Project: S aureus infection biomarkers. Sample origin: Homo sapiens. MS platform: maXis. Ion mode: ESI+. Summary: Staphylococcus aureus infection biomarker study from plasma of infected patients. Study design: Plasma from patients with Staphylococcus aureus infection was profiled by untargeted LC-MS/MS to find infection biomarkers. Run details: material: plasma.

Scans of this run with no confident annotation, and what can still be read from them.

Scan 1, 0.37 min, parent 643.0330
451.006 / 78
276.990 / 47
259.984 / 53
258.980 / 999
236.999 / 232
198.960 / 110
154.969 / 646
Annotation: Reads as inorganic or metal-containing ion. (p = 0.80)

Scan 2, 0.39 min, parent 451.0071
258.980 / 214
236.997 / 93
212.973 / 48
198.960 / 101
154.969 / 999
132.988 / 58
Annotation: Reads as inorganic or metal-containing ion. (p = 0.80)

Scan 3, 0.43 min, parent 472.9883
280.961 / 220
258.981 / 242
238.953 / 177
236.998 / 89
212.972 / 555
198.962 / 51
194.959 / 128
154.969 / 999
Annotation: Reads as inorganic or metal-containing ion. (p = 0.80)

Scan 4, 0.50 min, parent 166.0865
121.084 / 107
120.081 / 816 C8H10N+ (CH2O2 lost)
104.058 / 132
103.054 / 999 C8H7+ (CH5NO2 lost)
93.069 / 47
91.055 / 112 C7H7+ (C2H5NO2 lost)
Annotation: Tentatively Phenylalanine, NC(Cc1ccccc1)C(=O)O (C9H11NO2, [M+H]+). (p = 0.68).
Structure candidates for C9H11NO2 [M+H]+, most likely first: Phenylalanine, NC(Cc1ccccc1)C(=O)O 0.68; something else 0.32

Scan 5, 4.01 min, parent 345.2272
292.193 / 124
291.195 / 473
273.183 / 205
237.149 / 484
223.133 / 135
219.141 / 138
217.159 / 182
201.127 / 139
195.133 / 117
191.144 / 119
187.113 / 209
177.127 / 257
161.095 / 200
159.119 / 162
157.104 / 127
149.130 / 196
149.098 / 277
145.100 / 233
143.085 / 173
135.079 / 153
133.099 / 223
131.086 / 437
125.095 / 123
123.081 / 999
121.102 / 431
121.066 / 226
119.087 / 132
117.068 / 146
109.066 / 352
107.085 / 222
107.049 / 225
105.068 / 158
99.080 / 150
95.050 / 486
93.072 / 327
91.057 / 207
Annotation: Tentative composition C18H33O6+.

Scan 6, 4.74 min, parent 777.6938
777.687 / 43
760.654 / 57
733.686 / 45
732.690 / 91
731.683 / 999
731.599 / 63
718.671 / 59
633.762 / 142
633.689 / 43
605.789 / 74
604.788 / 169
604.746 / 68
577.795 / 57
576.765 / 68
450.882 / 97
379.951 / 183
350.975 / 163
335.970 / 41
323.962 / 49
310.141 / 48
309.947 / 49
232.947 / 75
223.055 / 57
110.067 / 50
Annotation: Composition C47H94NaO6+; not identified further.

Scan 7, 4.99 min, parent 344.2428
287.116 / 293
259.085 / 665
241.074 / 319
231.091 / 397
223.132 / 278
221.154 / 642
203.060 / 198
159.118 / 437 C12H15+
149.096 / 407 C10H13O+
147.119 / 356
147.079 / 201
145.101 / 668 C11H13+
143.087 / 329
139.112 / 198 C9H15O+
135.117 / 248 C10H15+
135.080 / 274
133.103 / 317
133.064 / 212 C9H9O+
131.085 / 999 C10H11+
129.068 / 253
123.081 / 674 C8H11O+
121.102 / 655 C9H13+
121.065 / 400 C8H9O+
119.086 / 479 C9H11+
117.071 / 425 C9H9+
111.045 / 202
109.066 / 776
107.086 / 651 C8H11+
107.051 / 383
105.070 / 849 C8H9+
99.081 / 292 C6H11O+
97.065 / 302 C6H9O+
95.086 / 402 C7H11+
95.050 / 430 C6H7O+
93.071 / 621 C7H9+
91.055 / 637 C7H7+
Annotation: Tentative composition C18H34NO5+. (p = 0.53)

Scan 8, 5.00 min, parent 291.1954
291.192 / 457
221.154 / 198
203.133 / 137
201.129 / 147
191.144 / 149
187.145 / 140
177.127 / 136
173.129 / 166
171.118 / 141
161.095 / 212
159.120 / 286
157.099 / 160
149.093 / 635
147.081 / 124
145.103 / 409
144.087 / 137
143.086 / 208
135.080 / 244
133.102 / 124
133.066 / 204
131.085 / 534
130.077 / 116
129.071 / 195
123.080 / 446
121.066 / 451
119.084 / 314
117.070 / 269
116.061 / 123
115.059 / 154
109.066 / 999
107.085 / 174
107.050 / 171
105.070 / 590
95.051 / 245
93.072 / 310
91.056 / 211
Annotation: Composition C18H27O3+; not identified further. Another ion of the same compound would help confirm this.

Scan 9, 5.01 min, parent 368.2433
308.221 / 134 C18H30NO3+ (C2H4O2 lost)
291.196 / 112 C18H27O3+ (C2H7NO2 lost)
290.208 / 116
238.181 / 157 C14H24NO2+
237.148 / 146
223.135 / 173
222.154 / 230
221.153 / 999 C14H21O2+
220.171 / 195 C14H22NO+
219.137 / 80
204.140 / 112
187.110 / 88
175.113 / 121
163.111 / 81
154.123 / 134 C9H16NO+
149.095 / 142
145.099 / 141
143.088 / 102
133.101 / 133 C10H13+
131.083 / 119
125.092 / 99
123.081 / 273 C8H11O+
122.103 / 83
121.102 / 129 C9H13+
121.064 / 96 C8H9O+
119.085 / 165
113.059 / 94
109.100 / 87
109.063 / 155
107.086 / 94 C8H11+
105.070 / 182 C8H9+
99.077 / 100
95.085 / 113 C7H11+
95.050 / 168 C6H7O+
93.071 / 99 C7H9+
91.052 / 86
Annotation: Tentative composition C20H34NO5+. Another ion of the same compound would help confirm this. (p = 0.86)

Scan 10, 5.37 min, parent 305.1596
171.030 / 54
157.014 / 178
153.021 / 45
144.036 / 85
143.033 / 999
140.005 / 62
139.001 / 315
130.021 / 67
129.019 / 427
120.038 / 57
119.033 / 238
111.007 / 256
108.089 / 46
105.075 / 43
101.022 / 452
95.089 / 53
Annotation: Tentative composition C14H25O7+. Another ion of the same compound would help confirm this.

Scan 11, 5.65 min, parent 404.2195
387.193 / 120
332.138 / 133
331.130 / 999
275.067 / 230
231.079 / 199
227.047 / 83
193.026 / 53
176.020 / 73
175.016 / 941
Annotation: Reads as metal adduct ion. (p = 0.57)

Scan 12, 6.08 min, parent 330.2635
277.217 / 219 C18H29O2+ (2 H2O + NH3 lost)
259.205 / 174 C18H27O+ (H9NO3 lost)
259.085 / 209
241.072 / 150
231.089 / 236
190.965 / 161
183.138 / 159 C11H19O2+
179.143 / 174 C12H19O+
175.112 / 302 C12H15O+
167.107 / 148 C10H15O2+
165.128 / 400 C11H17O+
161.135 / 344
157.100 / 300
151.112 / 317 C10H15O+
149.096 / 590 C10H13O+
147.117 / 508 C11H15+
145.104 / 320
141.132 / 223
139.114 / 309
133.102 / 574 C10H13+
131.088 / 495
129.069 / 218
121.102 / 999 C9H13+
119.085 / 492 C9H11+
117.066 / 224
111.083 / 172
109.101 / 228 C8H13+
109.064 / 185
107.084 / 862
107.049 / 181 C7H7O+
105.071 / 920 C8H9+
97.102 / 153 C7H13+
97.064 / 172 C6H9O+
95.086 / 583 C7H11+
93.070 / 690 C7H9+
91.055 / 417 C7H7+
Annotation: C18H36NO4+; most likely C18H32O4 as [M+NH4]+. No structure assigned. (p = 0.88).
Structure candidates for C18H32O4 [M+NH4]+, most likely first: CCCCCC1OC1CC1OC1CCCCCCCC(=O)O 0.06; something else 0.94

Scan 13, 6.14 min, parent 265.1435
225.138 / 51
224.138 / 151
223.134 / 999 C13H19O3+ (C2H2O lost)
216.978 / 170
210.964 / 46
198.966 / 107
193.121 / 72
191.115 / 47
190.961 / 200
184.074 / 294 C9H12O4+•
180.956 / 67
172.948 / 149
167.070 / 342 C9H11O3+ (C6H10O lost)
167.024 / 51
166.064 / 46
162.947 / 76
154.943 / 92
153.055 / 294 C8H9O3+
136.933 / 66
136.051 / 45
135.045 / 588 C8H7O2+
123.043 / 92
122.071 / 41
121.030 / 144
112.993 / 47
104.108 / 214
86.099 / 44
Annotation: Composition C15H21O4+; not identified further. A better scan would help confirm this. (p = 0.91)

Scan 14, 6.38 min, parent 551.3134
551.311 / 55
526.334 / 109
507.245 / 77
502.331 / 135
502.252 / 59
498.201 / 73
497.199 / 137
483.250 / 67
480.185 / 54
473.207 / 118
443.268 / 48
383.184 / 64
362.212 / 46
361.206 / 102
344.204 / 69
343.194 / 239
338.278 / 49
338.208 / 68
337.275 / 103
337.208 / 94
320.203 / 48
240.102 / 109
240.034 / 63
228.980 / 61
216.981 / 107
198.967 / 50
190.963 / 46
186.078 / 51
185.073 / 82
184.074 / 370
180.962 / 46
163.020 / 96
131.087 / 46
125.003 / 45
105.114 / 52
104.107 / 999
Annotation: By mass alone: 105.114 C3H13N4+, 104.107 C5H14NO+. Often a marker: 104.107 (choline); isomers are possible.

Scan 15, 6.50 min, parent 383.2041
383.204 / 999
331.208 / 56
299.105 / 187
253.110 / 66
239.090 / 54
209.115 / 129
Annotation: Tentative composition C18H32NaO7+.

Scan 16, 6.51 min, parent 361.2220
213.113 / 81 C11H17O4+
157.014 / 96 C6H5O5+
147.029 / 47 C5H7O5+
139.002 / 189
130.022 / 74
129.019 / 999 C5H5O4+
111.008 / 106 C5H3O3+
Annotation: Likely Tributyl citrate, CCCCOC(=O)CC(O)(CC(=O)OCCCC)C(=O)OCCCC (C18H32O7, [M+H]+). (p = 0.78).
Structure candidates for C18H32O7 [M+H]+, most likely first: Tributyl citrate, CCCCOC(=O)CC(O)(CC(=O)OCCCC)C(=O)OCCCC 0.78; dibutyl 2-(1-butylperoxyethenyl)-2-hydroxybutanedioate, C=C(OOCCCC)C(O)(CC(=O)OCCCC)C(=O)OCCCC 0.05; tris(2-methylpropyl) 2-hydroxypropane-1,2,3-tricarboxylate, CC(C)COC(=O)CC(O)(CC(=O)OCC(C)C)C(=O)OCC(C)C 0.04; something else 0.13
